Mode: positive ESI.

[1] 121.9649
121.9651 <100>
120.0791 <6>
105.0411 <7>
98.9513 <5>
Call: Reads as inorganic or metal-containing ion. A better scan would help confirm this. Elutes at 612 s.

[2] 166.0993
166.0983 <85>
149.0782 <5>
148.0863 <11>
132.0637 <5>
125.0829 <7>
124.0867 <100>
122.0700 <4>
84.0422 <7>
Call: C8H12N3O+; most likely C8H11N3O as [M+H]+. No structure assigned. Elutes at 615 s.
Assigned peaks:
- 166.0983 C8H12N3O+ precursor
- 148.0863 C8H10N3+
- 124.0867 C6H10N3+
- 122.0700 C6H8N3+
Structure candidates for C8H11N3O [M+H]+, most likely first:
- 0.06 N-(2,4-diaminophenyl)acetamide, CC(=O)Nc1ccc(N)cc1N
- 0.05 CC(=O)Nc1ccc(C)c(N)n1 (in silico)
- 0.04 CC(=O)Nc1nc(N)ccc1C (in silico)
- 0.04 CC(=O)Nc1cc(C)cc(N)n1 (in silico)
- 0.81 not listed

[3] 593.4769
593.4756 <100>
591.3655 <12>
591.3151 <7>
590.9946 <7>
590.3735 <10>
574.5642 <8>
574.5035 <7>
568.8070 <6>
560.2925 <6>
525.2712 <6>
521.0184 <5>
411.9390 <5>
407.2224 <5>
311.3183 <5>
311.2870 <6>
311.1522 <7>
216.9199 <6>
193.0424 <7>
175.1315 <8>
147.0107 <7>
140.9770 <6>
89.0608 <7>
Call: Tentative composition C36H65O6+. A better scan would help confirm this. Elutes at 615 s.

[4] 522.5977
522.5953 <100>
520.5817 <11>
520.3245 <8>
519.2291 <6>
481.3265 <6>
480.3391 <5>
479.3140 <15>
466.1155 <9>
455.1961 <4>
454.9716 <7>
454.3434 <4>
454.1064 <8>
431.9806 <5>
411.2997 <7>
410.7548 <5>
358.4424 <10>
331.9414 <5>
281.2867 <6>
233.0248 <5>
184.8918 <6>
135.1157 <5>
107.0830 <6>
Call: Tentative composition C36H76N+. Elutes at 619 s.

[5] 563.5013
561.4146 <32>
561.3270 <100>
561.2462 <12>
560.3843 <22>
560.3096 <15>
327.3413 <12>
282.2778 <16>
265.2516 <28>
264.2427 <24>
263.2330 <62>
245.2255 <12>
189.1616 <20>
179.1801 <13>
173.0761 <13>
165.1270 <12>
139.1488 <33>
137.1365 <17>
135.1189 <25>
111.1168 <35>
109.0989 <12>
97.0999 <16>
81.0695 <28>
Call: The ion is C36H67O4+. A better scan would help confirm this. Some main peaks are unassigned, so the spectrum may be mixed. Elutes at 619 s.

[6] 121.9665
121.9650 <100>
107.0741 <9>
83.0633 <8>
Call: Reads as inorganic or metal-containing ion. A better scan would help confirm this. Elutes at 623 s.

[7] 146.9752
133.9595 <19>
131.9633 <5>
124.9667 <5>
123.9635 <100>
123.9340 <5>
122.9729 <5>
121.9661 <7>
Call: Reads as inorganic or metal-containing ion. Elutes at 624 s.

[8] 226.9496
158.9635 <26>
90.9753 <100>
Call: Reads as inorganic or metal-containing ion. A better scan would help confirm this. Elutes at 627 s.

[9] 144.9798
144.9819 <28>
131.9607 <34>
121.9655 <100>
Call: Reads as inorganic or metal-containing ion. Elutes at 629 s.

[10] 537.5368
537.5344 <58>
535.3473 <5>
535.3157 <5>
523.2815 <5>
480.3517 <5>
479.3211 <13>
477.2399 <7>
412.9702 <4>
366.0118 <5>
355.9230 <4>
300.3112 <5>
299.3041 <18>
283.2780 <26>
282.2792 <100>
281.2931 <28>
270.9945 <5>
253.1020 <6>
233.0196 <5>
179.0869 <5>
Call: C34H69N2O2+; most likely C34H68N2O2 as [M+H]+. No structure assigned. A better scan would help confirm this. Elutes at 629 s.
Assigned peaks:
- 537.5344 C34H69N2O2+ precursor
- 299.3041 C18H39N2O+
- 282.2792 C18H36NO+
- 281.2931 C18H37N2+
Structure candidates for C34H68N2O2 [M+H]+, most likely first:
- 0.45 N-[2-(hexadecanoylamino)ethyl]hexadecanamide, CCCCCCCCCCCCCCCC(=O)NCCNC(=O)CCCCCCCCCCCCCCC
- 0.55 not listed

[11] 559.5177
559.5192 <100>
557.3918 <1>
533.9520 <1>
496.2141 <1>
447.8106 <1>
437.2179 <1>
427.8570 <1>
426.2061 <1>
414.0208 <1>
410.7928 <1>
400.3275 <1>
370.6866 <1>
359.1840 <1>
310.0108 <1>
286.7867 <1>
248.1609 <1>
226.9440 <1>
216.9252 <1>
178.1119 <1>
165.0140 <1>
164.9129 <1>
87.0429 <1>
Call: Tentative composition C34H68N2NaO2+. This ion alone may not settle the call. Elutes at 630 s.

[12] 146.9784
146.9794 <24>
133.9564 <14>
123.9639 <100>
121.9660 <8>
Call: Reads as inorganic or metal-containing ion. Elutes at 630 s.

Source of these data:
Organism or sample type: Homo sapiens
Acquired on: maXis
Study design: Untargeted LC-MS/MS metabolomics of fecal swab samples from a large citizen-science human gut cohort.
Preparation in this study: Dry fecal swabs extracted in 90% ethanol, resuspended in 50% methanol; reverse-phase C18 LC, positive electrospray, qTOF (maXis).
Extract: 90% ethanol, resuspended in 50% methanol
Material: feces
Clinical group: healthy
Study: AmericanGut3K dataset
